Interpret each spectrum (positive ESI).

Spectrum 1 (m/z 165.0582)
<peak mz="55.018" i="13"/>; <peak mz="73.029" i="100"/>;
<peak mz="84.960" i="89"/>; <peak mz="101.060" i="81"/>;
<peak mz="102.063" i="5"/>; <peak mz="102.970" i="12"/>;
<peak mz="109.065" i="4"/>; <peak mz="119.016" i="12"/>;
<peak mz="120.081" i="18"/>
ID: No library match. No formula scored well. Precursor loses C2H6O to 119.016. Small ions: 101.060 C5H9O2+, 73.029 C3H5O2+. Eluted at 51 s.

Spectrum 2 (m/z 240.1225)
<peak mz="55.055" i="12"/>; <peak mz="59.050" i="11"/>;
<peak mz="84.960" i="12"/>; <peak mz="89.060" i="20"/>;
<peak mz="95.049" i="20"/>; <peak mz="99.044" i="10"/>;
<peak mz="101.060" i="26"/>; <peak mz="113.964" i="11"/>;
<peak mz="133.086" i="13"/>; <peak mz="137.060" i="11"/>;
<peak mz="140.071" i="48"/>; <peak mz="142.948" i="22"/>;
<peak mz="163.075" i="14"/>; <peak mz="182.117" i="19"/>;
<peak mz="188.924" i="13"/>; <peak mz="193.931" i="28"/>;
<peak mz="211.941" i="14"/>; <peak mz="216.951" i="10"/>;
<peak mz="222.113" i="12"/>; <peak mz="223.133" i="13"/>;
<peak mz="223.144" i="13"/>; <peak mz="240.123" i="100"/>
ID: Composition C12H18NO4+; not identified further. This scan alone may not settle the call. Eluted at 73 s.
Peaks: m/z 55.055 C4H7+ loss of C8H11NO4; m/z 59.050 C3H7O+ loss of C9H11NO3; m/z 89.060 C4H9O2+ loss of C8H9NO2; m/z 95.049 C6H7O+ loss of C6H11NO3; m/z 99.044 C5H7O2+ loss of C7H11NO2; m/z 101.060 C5H9O2+ loss of C7H9NO2; m/z 133.086 C6H13O3+ loss of C6H5NO; m/z 137.060 C8H9O2+ loss of C4H9NO2; m/z 140.071 C7H10NO2+ loss of C5H8O2; m/z 163.075 C10H11O2+ loss of C2H7NO2; m/z 182.117 C10H16NO2+ loss of C2H2O2; m/z 222.113 C12H16NO3+ loss of H2O; m/z 240.123 precursor

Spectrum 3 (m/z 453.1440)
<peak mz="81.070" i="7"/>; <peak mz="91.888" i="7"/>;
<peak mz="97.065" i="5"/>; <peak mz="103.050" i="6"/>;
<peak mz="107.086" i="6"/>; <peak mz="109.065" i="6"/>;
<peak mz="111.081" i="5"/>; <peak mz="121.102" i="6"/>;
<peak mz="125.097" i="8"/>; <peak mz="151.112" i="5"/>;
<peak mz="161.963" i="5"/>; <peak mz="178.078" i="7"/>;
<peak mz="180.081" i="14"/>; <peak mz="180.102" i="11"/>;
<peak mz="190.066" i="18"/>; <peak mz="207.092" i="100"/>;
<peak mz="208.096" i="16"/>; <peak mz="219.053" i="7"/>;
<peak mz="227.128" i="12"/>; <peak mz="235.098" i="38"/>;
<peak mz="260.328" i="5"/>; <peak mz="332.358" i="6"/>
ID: Likely formula C22H21ClN6O3 ([M+H]+, ion C22H22ClN6O3+). Eluted at 211 s.
Peaks: m/z 81.070 C6H9+; m/z 97.065 C6H9O+; m/z 103.050 C3H7N2O2+; m/z 107.086 C8H11+; m/z 109.065 C7H9O+; m/z 111.081 C7H11O+; m/z 121.102 C9H13+; m/z 125.097 C8H13O+; m/z 151.112 C10H15O+; m/z 180.081 C13H10N+; m/z 180.102 C10H14NO2+; m/z 190.066 C14H8N+; m/z 207.092 C14H11N2+; m/z 219.053 C8H12ClN2O3+; m/z 235.098 C14H11N4+
Candidates for C22H21ClN6O3 [M+H]+, with the chance of each: 0.09 CC(O)CCc1nc(Cl)c(C(=O)O)n1Cc1ccc(-c2ccccc2-c2nn[nH]n2)cc1 (in silico); 0.03 CCCC(O)c1nc(Cl)c(C(=O)O)n1Cc1ccc(-c2ccccc2-c2nn[nH]n2)cc1 (in silico); 0.88 other

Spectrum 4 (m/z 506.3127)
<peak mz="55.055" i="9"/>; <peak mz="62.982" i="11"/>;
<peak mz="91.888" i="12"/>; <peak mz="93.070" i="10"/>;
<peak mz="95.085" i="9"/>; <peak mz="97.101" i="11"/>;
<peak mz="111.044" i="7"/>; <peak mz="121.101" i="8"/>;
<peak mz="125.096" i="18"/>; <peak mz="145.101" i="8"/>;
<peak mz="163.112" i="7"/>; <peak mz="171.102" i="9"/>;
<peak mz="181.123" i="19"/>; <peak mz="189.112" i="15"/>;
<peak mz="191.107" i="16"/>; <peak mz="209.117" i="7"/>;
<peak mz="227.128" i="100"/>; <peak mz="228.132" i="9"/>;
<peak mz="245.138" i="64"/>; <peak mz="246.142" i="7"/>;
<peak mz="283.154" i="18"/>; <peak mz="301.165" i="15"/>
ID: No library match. Candidate ion formulas, none certain: C28H44NO7+ (84% of fragment height). Small ions: 171.102 C9H15O3+, 163.112 C11H15O+, 145.101 C11H13+, 125.096 C8H13O+, 121.101 C9H13+, 111.044 C6H7O2+, 97.101 C7H13+, 95.085 C7H11+, 93.070 C7H9+, 55.055 C4H7+. Eluted at 244 s.

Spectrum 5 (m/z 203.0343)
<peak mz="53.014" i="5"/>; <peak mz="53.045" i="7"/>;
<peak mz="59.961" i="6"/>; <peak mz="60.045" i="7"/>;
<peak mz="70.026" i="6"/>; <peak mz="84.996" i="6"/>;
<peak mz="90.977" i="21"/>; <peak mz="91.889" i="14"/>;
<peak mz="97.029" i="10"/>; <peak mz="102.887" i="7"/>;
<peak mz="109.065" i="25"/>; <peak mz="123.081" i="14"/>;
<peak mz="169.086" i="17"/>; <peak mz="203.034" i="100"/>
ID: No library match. No formula scored well. Small ions: 97.029 C5H5O2+, 60.045 C2H6NO+. Eluted at 253 s.

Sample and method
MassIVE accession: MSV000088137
